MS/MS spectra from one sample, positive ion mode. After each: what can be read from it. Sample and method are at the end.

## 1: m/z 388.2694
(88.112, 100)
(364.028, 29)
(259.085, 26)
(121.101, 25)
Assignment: Tentative composition C20H38NO6+. A better scan would help confirm this. Confidence 0.88. The spectrum may be mixed. RT = 522 s CE 30.
Peaks:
  121.101: C9H13+
  88.112: C5H14N+

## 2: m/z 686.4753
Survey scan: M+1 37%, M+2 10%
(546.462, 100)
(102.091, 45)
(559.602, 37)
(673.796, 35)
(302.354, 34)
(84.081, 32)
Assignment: Probably PE 32:3, C37H68NO8P, as [M+H]+. A better scan would help confirm this. Confidence 0.77. RT = 522 s CE 30.
Peaks:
  546.462: C31H65NO4P+
  102.091: C5H12NO+
  84.081: C5H10N+

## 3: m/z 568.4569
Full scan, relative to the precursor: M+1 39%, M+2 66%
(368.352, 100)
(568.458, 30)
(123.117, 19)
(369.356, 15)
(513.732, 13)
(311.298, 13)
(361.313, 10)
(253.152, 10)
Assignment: C33H62NO6+; most likely C33H61NO6 as [M+H]+. No structure assigned. Confidence 0.82. RT = 523 s CE 30.
Candidates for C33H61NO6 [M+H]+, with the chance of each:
  0.21 CCCCCCCCCCCCCCCCCC(=O)OCCN1C(C)(C)CC(OC(=O)CCC(=O)O)CC1(C)C (in silico)
  0.79 not listed
Peaks:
  568.458: precursor
  368.352: C23H46NO2+
  123.117: C9H15+

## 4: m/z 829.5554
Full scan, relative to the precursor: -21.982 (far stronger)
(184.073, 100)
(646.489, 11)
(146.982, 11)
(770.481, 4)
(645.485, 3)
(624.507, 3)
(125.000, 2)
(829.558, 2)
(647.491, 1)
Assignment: Tentative composition C46H80NNaO8P+. Class: Glycerophospholipids. What was isolated is the M+1 isotope of that ion. Confidence 0.88. RT = 523 s CE 30.

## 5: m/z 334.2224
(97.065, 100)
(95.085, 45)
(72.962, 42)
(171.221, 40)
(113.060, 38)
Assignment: Tentative composition C16H32NO6+. Confidence 0.85. The spectrum may be mixed. RT = 523 s CE 30.
Peaks:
  113.060: C6H9O2+
  97.065: C6H9O+
  95.085: C7H11+

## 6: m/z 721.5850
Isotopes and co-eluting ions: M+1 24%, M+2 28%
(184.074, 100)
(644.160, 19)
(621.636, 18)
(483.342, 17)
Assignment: Tentative composition C39H82N2O7P+. Confidence 0.72. RT = 524 s CE 30.
Peaks:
  184.074: C5H15NO4P+

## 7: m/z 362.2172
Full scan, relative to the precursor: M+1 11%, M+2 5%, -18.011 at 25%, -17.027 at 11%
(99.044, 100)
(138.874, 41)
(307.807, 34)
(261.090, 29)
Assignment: Tentative composition C17H32NO7+. A better scan would help confirm this. Much of the strong signal is not assigned to this ion. RT = 524 s CE 30.

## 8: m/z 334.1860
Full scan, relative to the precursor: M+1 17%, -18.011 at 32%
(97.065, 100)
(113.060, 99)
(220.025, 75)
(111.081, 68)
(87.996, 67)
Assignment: C15H28NO7+; most likely C15H24O7 as [M+NH4]+. No structure assigned. A better scan would help confirm this. Confidence 0.75. RT = 524 s CE 30.
Peaks:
  113.060: C6H9O2+
  111.081: C7H11O+
  97.065: C6H9O+

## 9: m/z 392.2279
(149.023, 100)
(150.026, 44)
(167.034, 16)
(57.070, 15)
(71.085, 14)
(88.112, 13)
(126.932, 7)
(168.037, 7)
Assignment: Tentative composition C18H34NO8+. This ion alone may not settle the call. Confidence 0.59. The spectrum may be mixed. RT = 525 s CE 30.
Peaks:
  167.034: C8H7O4+
  149.023: C8H5O3+
  88.112: C5H14N+
  71.085: C5H11+
  57.070: C4H9+

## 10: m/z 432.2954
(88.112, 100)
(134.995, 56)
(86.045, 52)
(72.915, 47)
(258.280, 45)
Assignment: Tentative composition C22H42NO7+. A better scan would help confirm this. Confidence 0.71. The spectrum may be mixed. RT = 525 s CE 30.
Peaks:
  88.112: C5H14N+

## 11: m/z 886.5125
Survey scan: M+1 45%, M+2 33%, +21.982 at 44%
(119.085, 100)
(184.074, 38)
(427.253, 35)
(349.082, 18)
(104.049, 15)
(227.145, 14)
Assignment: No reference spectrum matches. Formula: undetermined. Low-mass fragments fit 119.085 C9H11+, 104.049 C7H6N+. RT = 525 s CE 30.

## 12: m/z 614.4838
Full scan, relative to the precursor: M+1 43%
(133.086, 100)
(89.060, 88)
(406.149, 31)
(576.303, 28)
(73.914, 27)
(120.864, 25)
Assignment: Tentative composition C31H68NO10+. Confidence 0.69. RT = 525 s CE 30.
Candidates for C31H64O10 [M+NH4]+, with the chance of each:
  0.16 CCCCCCCCCCCCCOCCOCCOCCOCCOCCOCCOCCOCCOCCO
  0.84 not listed
Peaks:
  133.086: C6H13O3+
  89.060: C4H9O2+

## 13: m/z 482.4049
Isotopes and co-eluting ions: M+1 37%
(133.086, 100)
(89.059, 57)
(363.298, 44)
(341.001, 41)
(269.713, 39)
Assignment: Ion formula C25H56NO7+; adduct and structure open. Class: Organooxygen compounds. A better scan would help confirm this. Confidence 0.98. RT = 525 s CE 30.

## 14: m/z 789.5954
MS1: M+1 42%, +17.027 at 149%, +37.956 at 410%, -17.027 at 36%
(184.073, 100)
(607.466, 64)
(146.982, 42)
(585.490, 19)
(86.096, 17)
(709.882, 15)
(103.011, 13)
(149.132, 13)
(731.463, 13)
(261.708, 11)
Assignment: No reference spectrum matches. Formula: undetermined. Low-mass fragments fit 149.132 C11H17+, 86.096 C5H12N+. RT = 525 s CE 30.

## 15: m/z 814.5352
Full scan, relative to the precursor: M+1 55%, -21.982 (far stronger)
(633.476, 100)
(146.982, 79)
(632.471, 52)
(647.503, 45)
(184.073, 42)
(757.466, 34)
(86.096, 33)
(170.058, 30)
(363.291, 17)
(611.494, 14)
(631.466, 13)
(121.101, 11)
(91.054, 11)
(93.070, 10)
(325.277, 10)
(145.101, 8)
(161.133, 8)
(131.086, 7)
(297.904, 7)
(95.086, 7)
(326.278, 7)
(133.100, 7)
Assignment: C45H78NNaO8P+; most likely C45H78NO8P as [M+Na]+. No structure assigned. A better scan would help confirm this. Confidence 0.92. RT = 525 s CE 30.
Peaks:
  757.466: C41H69NNaO8P+•
  647.503: C43H67O4+
  631.466: C33H69NaO7P+
  363.291: C26H37N+•
  161.133: C12H17+
  146.982: C2H5NaO4P+
  145.101: C11H13+
  131.086: C10H11+
  121.101: C9H13+
  95.086: C7H11+
  93.070: C7H9+
  91.054: C7H7+
  86.096: C5H12N+

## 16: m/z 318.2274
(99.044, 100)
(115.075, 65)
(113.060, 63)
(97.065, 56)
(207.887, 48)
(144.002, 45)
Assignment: Tentative composition C16H32NO5+. Confidence 0.70. The spectrum may be mixed. RT = 525 s CE 30.
Peaks:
  115.075: C6H11O2+
  113.060: C6H9O2+
  99.044: C5H7O2+
  97.065: C6H9O+

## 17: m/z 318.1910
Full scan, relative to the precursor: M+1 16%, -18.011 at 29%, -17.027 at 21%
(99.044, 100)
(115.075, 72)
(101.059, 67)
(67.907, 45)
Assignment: Tentative composition C15H28NO6+. Confidence 0.64. RT = 526 s CE 30.
Peaks:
  115.075: C6H11O2+
  101.059: C5H9O2+
  99.044: C5H7O2+

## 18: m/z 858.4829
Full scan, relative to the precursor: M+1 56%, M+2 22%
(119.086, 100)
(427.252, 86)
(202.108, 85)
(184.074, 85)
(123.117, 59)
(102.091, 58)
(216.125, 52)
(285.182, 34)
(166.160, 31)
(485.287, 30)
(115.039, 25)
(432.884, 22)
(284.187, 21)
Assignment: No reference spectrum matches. Formula: undetermined. Low-mass fragments fit 123.117 C9H15+, 119.086 C9H11+, 115.039 C5H7O3+, 102.091 C5H12NO+. RT = 526 s CE 30.

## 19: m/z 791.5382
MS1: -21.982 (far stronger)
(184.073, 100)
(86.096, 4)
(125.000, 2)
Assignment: Tentative composition C43H78NNaO8P+. What was isolated is the M+1 isotope of that ion. Confidence 0.85. RT = 526 s CE 30.

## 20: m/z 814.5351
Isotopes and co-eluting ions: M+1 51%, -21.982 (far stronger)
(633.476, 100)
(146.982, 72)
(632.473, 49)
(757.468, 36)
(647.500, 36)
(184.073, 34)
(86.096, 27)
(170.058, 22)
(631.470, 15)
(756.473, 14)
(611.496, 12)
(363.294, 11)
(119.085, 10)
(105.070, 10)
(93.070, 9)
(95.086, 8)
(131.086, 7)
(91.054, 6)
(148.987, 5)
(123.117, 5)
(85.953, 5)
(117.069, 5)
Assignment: C45H78NNaO8P+; most likely C45H78NO8P as [M+Na]+. No structure assigned. Class: Glycerophospholipids. A better scan would help confirm this. Confidence 0.92. RT = 526 s CE 30.
Peaks:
  146.982: C2H5NaO4P+
  131.086: C10H11+
  123.117: C9H15+
  119.085: C9H11+
  117.069: C9H9+
  105.070: C8H9+
  95.086: C7H11+
  93.070: C7H9+
  91.054: C7H7+
  86.096: C5H12N+

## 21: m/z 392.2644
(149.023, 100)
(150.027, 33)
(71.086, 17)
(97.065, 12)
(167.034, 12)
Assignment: Tentative composition C19H38NO7+. This spectrum alone may not be enough to confirm it. Confidence 0.62. The spectrum may be mixed. RT = 527 s CE 30.
Peaks:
  167.034: C8H7O4+
  149.023: C8H5O3+
  97.065: C6H9O+
  71.086: C5H11+

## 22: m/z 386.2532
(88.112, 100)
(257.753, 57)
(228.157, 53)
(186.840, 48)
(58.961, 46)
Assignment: Ion formula C20H36NO6+; adduct and structure open. A better scan would help confirm this. The spectrum may be mixed. RT = 527 s CE 30.

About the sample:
Mass spectrometer: Thermo Orbitrap ID-X Tribrid
Method: positive mode lipidomics, C18
Run type: pooled QC
Run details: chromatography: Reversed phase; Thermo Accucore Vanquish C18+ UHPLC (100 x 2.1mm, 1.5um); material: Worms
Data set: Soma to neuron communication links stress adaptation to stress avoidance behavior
